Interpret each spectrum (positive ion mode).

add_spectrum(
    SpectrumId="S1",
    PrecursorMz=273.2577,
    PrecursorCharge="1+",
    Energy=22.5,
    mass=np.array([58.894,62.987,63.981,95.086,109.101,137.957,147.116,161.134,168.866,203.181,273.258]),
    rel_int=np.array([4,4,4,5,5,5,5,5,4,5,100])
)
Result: Tentative composition C20H33+. RT = 14.8 min

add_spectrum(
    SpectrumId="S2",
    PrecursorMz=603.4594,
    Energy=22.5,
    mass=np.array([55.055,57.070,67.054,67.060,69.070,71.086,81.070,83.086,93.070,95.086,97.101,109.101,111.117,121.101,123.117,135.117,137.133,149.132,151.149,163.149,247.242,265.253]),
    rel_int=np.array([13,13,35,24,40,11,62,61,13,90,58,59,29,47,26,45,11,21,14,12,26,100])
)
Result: Tentative composition C35H64NaO6+. The call may need more than this one scan. The spectrum may be mixed. RT = 14.6 min.
Assigned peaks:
  265.253: C18H33O+
  247.242: C18H31+
  163.149: C12H19+
  151.149: C11H19+
  149.132: C11H17+
  137.133: C10H17+
  135.117: C10H15+
  123.117: C9H15+
  121.101: C9H13+
  111.117: C8H15+
  109.101: C8H13+
  97.101: C7H13+
  95.086: C7H11+
  93.070: C7H9+
  83.086: C6H11+
  81.070: C6H9+
  71.086: C5H11+
  69.070: C5H9+
  67.054: C5H7+
  57.070: C4H9+
  55.055: C4H7+

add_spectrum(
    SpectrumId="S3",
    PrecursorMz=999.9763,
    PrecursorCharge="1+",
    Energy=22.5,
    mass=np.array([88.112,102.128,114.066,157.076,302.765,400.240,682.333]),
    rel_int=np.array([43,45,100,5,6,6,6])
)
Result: Low-mass fragments fit 102.128 C6H16N+, 88.112 C5H14N+. The spectrum may be mixed. RT = 14.5 min

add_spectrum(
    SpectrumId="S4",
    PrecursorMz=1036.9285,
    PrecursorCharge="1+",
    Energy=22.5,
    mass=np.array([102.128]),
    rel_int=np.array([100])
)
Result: Tentative composition C67H122NO6+. RT = 14.5 min

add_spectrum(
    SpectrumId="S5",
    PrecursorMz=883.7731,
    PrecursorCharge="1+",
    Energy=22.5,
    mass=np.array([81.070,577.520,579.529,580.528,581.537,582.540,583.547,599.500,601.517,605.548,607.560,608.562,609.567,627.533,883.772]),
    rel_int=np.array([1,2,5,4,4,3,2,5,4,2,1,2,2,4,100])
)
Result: Ion C55H104NaO6+, likely [M+Na]+ of C55H104O6; structure open. Likely class: Glycerolipids. RT = 14.9 min.
Assigned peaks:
  883.772: precursor
  627.533: C39H72NaO4+
  599.500: C37H68NaO4+
  583.547: C40H71O2+
  579.529: C35H72NaO4+
  81.070: C6H9+

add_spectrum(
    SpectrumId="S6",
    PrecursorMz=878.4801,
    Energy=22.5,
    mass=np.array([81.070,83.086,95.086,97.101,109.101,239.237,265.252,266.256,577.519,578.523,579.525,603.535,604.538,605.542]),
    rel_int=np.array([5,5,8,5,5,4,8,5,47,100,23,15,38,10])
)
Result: Low-mass fragments fit 109.101 C8H13+, 95.086 C7H11+, 83.086 C6H11+, 81.070 C6H9+. The spectrum may be mixed. RT = 14.6 min

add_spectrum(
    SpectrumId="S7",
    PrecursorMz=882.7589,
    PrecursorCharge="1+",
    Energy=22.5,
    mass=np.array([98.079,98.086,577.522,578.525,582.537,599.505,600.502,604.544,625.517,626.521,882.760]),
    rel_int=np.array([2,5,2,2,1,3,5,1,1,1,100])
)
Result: Composition C55H102NaO6+; not identified further. What was isolated is the M+1 isotope of that ion. RT = 14.7 min

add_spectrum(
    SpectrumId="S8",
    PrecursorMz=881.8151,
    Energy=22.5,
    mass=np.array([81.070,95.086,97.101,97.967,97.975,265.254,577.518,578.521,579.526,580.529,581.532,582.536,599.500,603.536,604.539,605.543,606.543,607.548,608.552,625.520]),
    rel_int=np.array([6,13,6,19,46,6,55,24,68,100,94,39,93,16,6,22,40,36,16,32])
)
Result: Low-mass fragments fit 97.101 C7H13+, 95.086 C7H11+, 81.070 C6H9+. The spectrum may be mixed. RT = 14.6 min

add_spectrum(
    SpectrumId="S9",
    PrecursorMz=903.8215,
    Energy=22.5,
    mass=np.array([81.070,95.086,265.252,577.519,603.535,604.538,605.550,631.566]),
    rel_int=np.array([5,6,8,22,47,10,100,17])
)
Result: Tentative composition C57H108NO6+. RT = 14.9 min

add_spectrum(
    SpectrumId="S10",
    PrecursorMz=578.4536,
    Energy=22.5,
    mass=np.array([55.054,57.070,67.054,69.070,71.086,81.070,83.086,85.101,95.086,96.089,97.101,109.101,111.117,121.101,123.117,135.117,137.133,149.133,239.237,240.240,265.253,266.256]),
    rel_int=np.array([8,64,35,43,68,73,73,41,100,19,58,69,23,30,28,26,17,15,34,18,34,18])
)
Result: Low-mass fragments fit 149.133 C11H17+, 137.133 C10H17+, 135.117 C10H15+, 123.117 C9H15+, 121.101 C9H13+, 111.117 C8H15+, 109.101 C8H13+, 97.101 C7H13+, 95.086 C7H11+, 85.101 C6H13+, 83.086 C6H11+, 81.070 C6H9+, 71.086 C5H11+, 69.070 C5H9+, 67.054 C5H7+, 57.070 C4H9+, 55.054 C4H7+. Ranked ion formulas (unconfirmed): C31H65NO6P+ (score 0.32, explains 90%); C33H60N3O5+ (score 0.13, explains 90%). The spectrum may be mixed. RT = 14.6 min

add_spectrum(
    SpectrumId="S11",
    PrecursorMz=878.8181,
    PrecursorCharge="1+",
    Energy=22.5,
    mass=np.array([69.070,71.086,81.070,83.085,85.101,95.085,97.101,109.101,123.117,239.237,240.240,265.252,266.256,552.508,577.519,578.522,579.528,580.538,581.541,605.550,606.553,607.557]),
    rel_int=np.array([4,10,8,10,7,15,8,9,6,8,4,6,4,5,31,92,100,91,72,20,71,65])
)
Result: Composition C55H108NO6+; not identified further. RT = 14.9 min

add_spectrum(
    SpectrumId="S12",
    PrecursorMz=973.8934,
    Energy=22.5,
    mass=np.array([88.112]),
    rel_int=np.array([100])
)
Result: Tentative composition C62H118NO6+. What was isolated is the M+1 isotope of that ion. RT = 14.9 min

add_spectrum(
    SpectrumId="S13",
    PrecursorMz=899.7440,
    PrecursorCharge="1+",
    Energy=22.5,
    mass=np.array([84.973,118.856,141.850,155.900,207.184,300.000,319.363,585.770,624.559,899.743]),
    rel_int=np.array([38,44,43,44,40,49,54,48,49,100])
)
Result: Composition C55H104KO6+; not identified further. Another ion of the same compound would help confirm this. Much of the strong signal is not assigned to this ion. RT = 14.9 min

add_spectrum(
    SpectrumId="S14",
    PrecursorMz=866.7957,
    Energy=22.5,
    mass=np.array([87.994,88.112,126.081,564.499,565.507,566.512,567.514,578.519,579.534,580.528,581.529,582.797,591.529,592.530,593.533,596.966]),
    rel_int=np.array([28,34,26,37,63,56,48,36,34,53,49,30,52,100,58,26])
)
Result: Tentative composition C54H106NO6+. What was isolated is the M+2 isotope of that ion. RT = 14.5 min

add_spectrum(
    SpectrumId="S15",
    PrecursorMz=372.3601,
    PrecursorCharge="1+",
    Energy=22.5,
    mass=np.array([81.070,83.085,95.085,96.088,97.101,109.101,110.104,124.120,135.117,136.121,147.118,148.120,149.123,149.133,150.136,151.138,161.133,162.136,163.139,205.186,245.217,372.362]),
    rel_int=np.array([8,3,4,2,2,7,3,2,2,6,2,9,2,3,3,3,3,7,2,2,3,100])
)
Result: Low-mass fragments fit 161.133 C12H17+, 147.118 C11H15+, 135.117 C10H15+, 109.101 C8H13+, 97.101 C7H13+, 95.085 C7H11+, 83.085 C6H11+, 81.070 C6H9+. RT = 14.8 min

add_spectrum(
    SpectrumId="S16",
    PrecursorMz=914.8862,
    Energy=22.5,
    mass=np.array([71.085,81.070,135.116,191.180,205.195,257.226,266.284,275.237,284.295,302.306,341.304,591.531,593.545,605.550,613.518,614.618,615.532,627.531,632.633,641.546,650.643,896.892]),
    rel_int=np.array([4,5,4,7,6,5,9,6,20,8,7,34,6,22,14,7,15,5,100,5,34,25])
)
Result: Tentative composition C60H116NO4+. This scan alone may not settle the call. The spectrum may be mixed. RT = 14.7 min.
Assigned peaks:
  650.643: C42H84NO3+
  632.633: C42H82NO2+
  605.550: C39H73O4+
  591.531: C38H71O4+
  341.304: C21H41O3+
  302.306: C18H40NO2+
  284.295: C18H38NO+
  275.237: C19H31O+
  266.284: C18H36N+
  257.226: C19H29+
  205.195: C15H25+
  191.180: C14H23+
  81.070: C6H9+
  71.085: C5H11+
Chance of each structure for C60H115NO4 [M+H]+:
  CCCCCCCCC=CCCCCCCCC(=O)OCC(NC(=O)CCCCCCCCCCCCCCCCCCCCCCC)C(O)C=CCCCCCCCCCCCCC (in silico), p=11%
  not listed, p=89%

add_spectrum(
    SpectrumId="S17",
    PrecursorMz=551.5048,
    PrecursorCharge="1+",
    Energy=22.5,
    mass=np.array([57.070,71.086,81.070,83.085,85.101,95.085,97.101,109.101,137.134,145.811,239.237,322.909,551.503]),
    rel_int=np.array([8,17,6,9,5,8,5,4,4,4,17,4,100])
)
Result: Tentative composition C35H67O4+. RT = 14.6 min.
Assigned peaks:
  551.503: precursor
  239.237: C16H31O+
  109.101: C8H13+
  97.101: C7H13+
  95.085: C7H11+
  85.101: C6H13+
  83.085: C6H11+
  81.070: C6H9+
  71.086: C5H11+
  57.070: C4H9+

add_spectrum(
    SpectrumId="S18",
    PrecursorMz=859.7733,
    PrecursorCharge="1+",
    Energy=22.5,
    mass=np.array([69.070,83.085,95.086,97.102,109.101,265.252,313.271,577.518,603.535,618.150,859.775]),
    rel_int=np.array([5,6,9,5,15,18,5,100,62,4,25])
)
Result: Ion C55H103O6+, likely [M+H]+ of C55H102O6; structure open. RT = 14.6 min.
Assigned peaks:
  859.775: precursor
  603.535: C39H71O4+
  577.518: C37H69O4+
  265.252: C18H33O+
  109.101: C8H13+
  97.102: C7H13+
  95.086: C7H11+
  83.085: C6H11+
  69.070: C5H9+

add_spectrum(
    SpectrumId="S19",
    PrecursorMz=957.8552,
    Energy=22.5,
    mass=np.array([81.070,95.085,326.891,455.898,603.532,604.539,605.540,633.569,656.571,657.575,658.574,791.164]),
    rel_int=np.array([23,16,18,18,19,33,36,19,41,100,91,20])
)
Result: Tentative composition C60H113N2O6+. Another ion of the same compound would help confirm this. RT = 14.7 min.
Assigned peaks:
  658.574: C42H76NO4+
  657.575: C38H77N2O6+
  633.569: C40H75NO4+•
  605.540: C38H71NO4+•
  95.085: C7H11+
  81.070: C6H9+

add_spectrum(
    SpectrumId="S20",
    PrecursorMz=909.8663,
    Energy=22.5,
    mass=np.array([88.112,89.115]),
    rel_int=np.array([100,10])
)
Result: Composition C57H114NO6+; not identified further. What was isolated is the M+1 isotope of that ion. RT = 14.7 min

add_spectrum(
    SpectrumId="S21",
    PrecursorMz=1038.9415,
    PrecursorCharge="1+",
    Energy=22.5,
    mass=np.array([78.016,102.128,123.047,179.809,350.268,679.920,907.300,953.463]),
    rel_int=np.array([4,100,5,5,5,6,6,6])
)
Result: Tentative composition C67H124NO6+. RT = 14.7 min.
Assigned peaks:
  350.268: C21H36NO3+

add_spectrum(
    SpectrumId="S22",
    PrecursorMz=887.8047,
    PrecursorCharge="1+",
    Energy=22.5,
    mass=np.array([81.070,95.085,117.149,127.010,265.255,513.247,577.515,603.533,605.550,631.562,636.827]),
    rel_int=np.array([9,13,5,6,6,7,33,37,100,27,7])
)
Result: Low-mass fragments fit 95.085 C7H11+, 81.070 C6H9+. RT = 14.9 min

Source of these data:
Organism: Homo sapiens
Instrument: Thermo Q Exactive Orbitrap
Study design: Monophasic lipid extraction was characterised in HepG2 cancer cells. Cells were treated with a desaturase inhibitor for 24 h and compared with untreated controls to see changes in lipid families.
Sample: method: Reversed phase; Acquity CSH C18 (100 x 2.1mm, 1.7um); material: HepG2 cells; time: 24 h; treatment: untreated control; strain: HepG2
Dataset: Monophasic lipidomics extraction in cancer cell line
